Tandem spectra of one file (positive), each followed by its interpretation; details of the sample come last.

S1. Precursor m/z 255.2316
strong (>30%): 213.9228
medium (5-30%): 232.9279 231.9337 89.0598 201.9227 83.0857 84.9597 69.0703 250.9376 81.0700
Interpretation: Fragments with one fitting formula: 89.0598 C4H9O2+, 83.0857 C6H11+, 81.0700 C6H9+, 69.0703 C5H9+. Possible markers: 89.0598 (polyethylene glycol unit). No confident formula. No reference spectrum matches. Elutes at 1.3 min.

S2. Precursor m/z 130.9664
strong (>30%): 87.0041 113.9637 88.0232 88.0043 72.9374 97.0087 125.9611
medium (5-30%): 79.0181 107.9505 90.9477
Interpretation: Probably not a sample metabolite as such: iron adduct ion, FeC2H5NO2+. (p = 0.97). Elutes at 1.3 min.

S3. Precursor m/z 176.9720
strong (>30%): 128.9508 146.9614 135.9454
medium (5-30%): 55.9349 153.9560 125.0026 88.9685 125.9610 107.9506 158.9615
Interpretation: Likely inorganic or metal-containing ion. (p = 0.80). Elutes at 1.3 min.

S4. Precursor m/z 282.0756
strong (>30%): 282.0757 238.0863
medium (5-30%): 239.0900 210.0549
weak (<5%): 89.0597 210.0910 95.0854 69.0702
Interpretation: Tentative composition C16H12NO4+. (p = 0.63). Elutes at 1.3 min.
Peak formulas, by exact mass: 210.0549 C13H8NO2+ loss of C3H4O2 | 210.0910 C14H12NO+ loss of C2O3 | 238.0863 C15H12NO2+ loss of CO2 | 282.0757 C16H12NO4+ precursor

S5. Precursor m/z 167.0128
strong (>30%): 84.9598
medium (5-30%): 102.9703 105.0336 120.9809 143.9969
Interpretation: Likely inorganic or metal-containing ion. (p = 0.80). Elutes at 1.3 min.

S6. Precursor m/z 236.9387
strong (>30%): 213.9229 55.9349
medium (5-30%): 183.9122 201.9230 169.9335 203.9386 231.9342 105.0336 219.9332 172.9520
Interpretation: Likely inorganic or metal-containing ion. (p = 0.80). Elutes at 1.3 min.

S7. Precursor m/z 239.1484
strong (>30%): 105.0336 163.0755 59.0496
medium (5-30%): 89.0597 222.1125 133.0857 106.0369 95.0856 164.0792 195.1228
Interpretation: [M+H]+ of C10H22O6; best candidate, uncertain: pentaethylene glycol, OCCOCCOCCOCCOCCO. (p = 0.52). Elutes at 1.4 min.
Ranked candidates for C10H22O6 [M+H]+: pentaethylene glycol, OCCOCCOCCOCCOCCO 52% | other 48%
Peak formulas, by exact mass: 59.0496 C3H7O+ | 89.0597 C4H9O2+ | 95.0856 C7H11+ | 105.0336 C7H5O+ | 133.0857 C6H13O3+ | 195.1228 C8H19O5+ loss of C2H4O

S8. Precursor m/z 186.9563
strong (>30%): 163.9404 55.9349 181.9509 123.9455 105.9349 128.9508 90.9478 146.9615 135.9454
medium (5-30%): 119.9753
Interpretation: Likely inorganic or metal-containing ion. (p = 0.80). Elutes at 1.4 min.

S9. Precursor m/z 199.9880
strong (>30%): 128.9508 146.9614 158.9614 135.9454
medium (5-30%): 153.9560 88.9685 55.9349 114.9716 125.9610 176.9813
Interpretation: Likely inorganic or metal-containing ion. (p = 0.80). Elutes at 1.4 min.

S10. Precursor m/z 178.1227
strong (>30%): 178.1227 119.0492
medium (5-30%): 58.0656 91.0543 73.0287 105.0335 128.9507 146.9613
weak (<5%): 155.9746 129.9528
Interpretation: [M]+ of C11H16NO, probably trimethyl(phenacyl)azanium, C[N+](C)(C)CC(=O)c1ccccc1. A better scan would help confirm this. (p = 0.72). Elutes at 1.4 min.
Ranked candidates for C11H16NO [M]+: trimethyl(phenacyl)azanium, C[N+](C)(C)CC(=O)c1ccccc1 72% | other 28%
Peak formulas, by exact mass: 58.0656 C3H8N+ dimethyliminium | 91.0543 C7H7+ loss of C4H9NO | 105.0335 C7H5O+ benzoyl | 119.0492 C8H7O+ (piece *CC(=O)c1ccccc1) | 178.1227 C11H16NO+ precursor

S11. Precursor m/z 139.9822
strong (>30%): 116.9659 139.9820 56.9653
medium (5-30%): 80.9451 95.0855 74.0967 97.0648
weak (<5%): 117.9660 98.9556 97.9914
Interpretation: Likely inorganic or metal-containing ion. (p = 0.80). Elutes at 1.4 min.

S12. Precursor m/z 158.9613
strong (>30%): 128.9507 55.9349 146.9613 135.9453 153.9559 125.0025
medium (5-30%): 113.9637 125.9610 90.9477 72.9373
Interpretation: Likely inorganic or metal-containing ion. (p = 0.80). Elutes at 1.4 min.

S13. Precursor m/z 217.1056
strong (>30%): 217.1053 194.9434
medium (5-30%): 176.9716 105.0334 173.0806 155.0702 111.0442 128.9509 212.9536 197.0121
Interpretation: Fragments with one fitting formula: 111.0442 C6H7O2+. No confident formula. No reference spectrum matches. Elutes at 1.4 min.

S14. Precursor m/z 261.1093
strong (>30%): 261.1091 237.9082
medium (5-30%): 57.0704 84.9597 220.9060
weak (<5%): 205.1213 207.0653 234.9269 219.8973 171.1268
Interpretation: The ion is C13H18NaO4+. This ion alone may not settle the call. Elutes at 1.4 min.

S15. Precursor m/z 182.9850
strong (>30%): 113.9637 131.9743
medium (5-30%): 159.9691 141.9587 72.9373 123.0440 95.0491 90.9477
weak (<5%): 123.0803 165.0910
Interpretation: Likely inorganic or metal-containing ion. A better scan would help confirm this. (p = 0.78). Elutes at 1.5 min.

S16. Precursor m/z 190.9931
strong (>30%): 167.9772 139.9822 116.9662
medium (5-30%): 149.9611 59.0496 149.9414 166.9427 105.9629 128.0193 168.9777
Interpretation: Likely inorganic or metal-containing ion. (p = 0.80). Elutes at 1.5 min.

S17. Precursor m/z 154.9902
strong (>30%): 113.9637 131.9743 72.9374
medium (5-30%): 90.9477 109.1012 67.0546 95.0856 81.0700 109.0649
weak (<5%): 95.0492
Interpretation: Likely inorganic or metal-containing ion. (p = 0.80). Elutes at 1.5 min.

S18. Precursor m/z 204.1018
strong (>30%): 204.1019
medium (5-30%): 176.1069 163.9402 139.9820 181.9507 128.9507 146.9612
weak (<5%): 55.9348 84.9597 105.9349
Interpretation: The ion is C12H14NO2+. Possibly formed in the source. Elutes at 1.5 min.

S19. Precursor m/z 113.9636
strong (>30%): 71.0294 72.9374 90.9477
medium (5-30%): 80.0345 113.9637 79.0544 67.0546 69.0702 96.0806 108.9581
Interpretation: Probably not a sample metabolite as such: iron adduct ion, FeC2H4NO+. A better scan would help confirm this. (p = 0.95). Elutes at 1.5 min.

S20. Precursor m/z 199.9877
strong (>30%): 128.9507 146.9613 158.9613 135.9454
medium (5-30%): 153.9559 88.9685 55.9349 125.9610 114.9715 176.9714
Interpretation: Likely inorganic or metal-containing ion. (p = 0.80). Elutes at 1.6 min.

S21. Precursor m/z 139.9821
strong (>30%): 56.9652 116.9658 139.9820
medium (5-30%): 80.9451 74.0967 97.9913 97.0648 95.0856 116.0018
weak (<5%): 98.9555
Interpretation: Likely inorganic or metal-containing ion. (p = 0.80). Elutes at 1.6 min.

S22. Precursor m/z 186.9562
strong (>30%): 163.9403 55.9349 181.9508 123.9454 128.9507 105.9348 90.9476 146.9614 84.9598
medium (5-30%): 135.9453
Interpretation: Likely inorganic or metal-containing ion. (p = 0.80). Elutes at 1.6 min.

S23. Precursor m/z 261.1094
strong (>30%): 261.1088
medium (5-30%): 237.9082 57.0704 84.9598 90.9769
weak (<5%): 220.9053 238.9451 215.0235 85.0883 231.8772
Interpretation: The ion is C13H18NaO4+. This ion alone may not settle the call. Elutes at 1.6 min.

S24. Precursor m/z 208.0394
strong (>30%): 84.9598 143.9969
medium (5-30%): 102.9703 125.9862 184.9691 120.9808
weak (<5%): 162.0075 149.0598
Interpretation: Probably not a sample metabolite as such: calcium adduct ion, CaC7H10N3O2+. (p = 0.80). Elutes at 1.6 min.

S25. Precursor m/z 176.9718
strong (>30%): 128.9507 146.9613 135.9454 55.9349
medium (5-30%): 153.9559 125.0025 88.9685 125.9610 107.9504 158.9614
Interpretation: Likely inorganic or metal-containing ion. (p = 0.80). Elutes at 1.7 min.

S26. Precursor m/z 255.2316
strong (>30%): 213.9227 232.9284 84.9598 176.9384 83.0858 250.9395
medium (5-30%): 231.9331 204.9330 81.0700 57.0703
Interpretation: The ion is C16H31O2+. Much of the strong signal is not assigned to this ion. Elutes at 1.7 min.

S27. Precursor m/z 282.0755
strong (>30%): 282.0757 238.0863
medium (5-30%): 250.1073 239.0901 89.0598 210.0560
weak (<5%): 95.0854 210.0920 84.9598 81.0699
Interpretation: Tentative composition C16H12NO4+. (p = 0.63). Elutes at 1.7 min.
Peak formulas, by exact mass: 210.0560 C13H8NO2+ loss of C3H4O2 | 238.0863 C15H12NO2+ loss of CO2 | 282.0757 C16H12NO4+ precursor

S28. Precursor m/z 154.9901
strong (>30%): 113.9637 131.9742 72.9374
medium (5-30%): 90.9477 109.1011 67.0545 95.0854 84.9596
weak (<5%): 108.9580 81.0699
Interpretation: Likely inorganic or metal-containing ion. (p = 0.80). Elutes at 1.7 min.

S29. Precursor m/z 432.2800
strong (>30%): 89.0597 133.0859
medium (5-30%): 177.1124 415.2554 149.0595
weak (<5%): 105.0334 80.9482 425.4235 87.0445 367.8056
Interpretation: [M+NH4]+ of C18H38O10, probably Nonaethylene glycol, OCCOCCOCCOCCOCCOCCOCCOCCOCCO. Likely class: Organooxygen compounds. (p = 0.86). Elutes at 1.7 min.
Ranked candidates for C18H38O10 [M+NH4]+: Nonaethylene glycol, OCCOCCOCCOCCOCCOCCOCCOCCOCCO 86% | other 14%
Peak formulas, by exact mass: 89.0597 C4H9O2+ (piece *CCOCCO) | 133.0859 C6H13O3+ (piece *CCOCCOCCO) | 149.0595 C9H9O2+ | 177.1124 C8H17O4+ (piece *CCOCCOCCOCCO) | 415.2554 C18H39O10+ loss of NH3

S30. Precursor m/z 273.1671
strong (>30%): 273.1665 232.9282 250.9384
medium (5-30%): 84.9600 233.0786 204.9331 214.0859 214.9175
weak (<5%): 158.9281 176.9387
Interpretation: Likely inorganic or metal-containing ion. (p = 0.80). Elutes at 1.7 min.

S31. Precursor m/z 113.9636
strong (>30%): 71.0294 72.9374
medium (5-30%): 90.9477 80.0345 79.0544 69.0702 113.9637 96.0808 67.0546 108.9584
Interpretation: No confident formula. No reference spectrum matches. Elutes at 1.7 min.

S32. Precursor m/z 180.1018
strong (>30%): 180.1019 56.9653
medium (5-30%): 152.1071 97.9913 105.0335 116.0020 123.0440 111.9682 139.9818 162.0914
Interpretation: C10H14NO2+; most likely C10H13NO2 as [M+H]+. No structure assigned. Elutes at 1.8 min.

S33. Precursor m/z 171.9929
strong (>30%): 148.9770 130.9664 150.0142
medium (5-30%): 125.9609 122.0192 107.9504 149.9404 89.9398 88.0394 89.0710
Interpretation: Likely inorganic or metal-containing ion. (p = 0.80). Elutes at 1.8 min.

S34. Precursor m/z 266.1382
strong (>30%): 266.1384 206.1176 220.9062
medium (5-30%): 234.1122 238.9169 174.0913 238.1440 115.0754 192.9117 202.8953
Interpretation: Tentative composition C14H20NO4+. (p = 0.86). Elutes at 1.8 min.
Peak formulas, by exact mass: 115.0754 C6H11O2+ | 174.0913 C11H12NO+ loss of C3H8O3 | 206.1176 C12H16NO2+ loss of C2H4O2 | 234.1122 C13H16NO3+ loss of CH4O | 238.1440 C13H20NO3+ loss of CO | 266.1384 C14H20NO4+ precursor

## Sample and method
Species: Leptospira
Acquired on: Q Exactive
Preparation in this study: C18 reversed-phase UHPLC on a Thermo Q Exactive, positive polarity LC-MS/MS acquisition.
Sample: run type: standard; material: standard mix; method: C18 RP-UHPLC Q Exactive positive mode
